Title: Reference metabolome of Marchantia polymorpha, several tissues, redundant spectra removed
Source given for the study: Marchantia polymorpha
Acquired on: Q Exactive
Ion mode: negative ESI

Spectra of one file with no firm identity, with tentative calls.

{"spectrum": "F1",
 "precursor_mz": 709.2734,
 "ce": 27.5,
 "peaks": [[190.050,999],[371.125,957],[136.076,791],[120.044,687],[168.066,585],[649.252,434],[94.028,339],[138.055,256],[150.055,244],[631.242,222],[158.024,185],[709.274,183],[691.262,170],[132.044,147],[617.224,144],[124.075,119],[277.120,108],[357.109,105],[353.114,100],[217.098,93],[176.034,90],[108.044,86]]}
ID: Ranked ion formulas (unconfirmed): C35H41N4O12- 0.12.

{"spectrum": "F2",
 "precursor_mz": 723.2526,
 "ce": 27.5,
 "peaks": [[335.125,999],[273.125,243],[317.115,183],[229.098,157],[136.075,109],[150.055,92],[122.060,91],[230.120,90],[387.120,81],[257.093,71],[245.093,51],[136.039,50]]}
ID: Ranked ion formulas (unconfirmed): C36H43N4O8S2- 0.08.

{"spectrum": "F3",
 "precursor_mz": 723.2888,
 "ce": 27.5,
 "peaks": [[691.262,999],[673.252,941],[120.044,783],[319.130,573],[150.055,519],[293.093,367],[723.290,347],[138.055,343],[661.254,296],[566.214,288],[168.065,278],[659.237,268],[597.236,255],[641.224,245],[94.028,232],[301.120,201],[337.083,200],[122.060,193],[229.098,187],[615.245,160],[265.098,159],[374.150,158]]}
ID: Ranked ion formulas (unconfirmed): C36H43N4O12- 0.20.

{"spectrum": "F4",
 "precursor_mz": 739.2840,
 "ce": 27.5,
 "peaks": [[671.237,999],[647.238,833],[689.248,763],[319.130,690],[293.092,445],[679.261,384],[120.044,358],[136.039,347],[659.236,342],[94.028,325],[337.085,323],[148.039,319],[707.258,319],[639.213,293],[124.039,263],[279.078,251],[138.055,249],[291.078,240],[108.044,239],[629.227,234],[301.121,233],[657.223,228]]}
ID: Precursor loses CH4O to 707.258.

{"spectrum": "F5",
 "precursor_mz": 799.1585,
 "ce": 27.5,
 "peaks": [[285.041,999,"C15H9O6-"],[461.073,289,"C21H17O12-"],[623.125,102],[133.028,55]]}
ID: [M-H]- of C33H36O23; a weak lead is O=C(O)C1OC(Oc2cc(O)c3c(=O)cc(-c4ccc(OC5OC(C(=O)O)C(O)C(O)C5O)c(OC5OC(CO)C(O)C(O)C5O)c4)oc3c2)C(O)C(O)C1O or something close to it. Likely class: Flavonoids. Estimated probability 0.52.
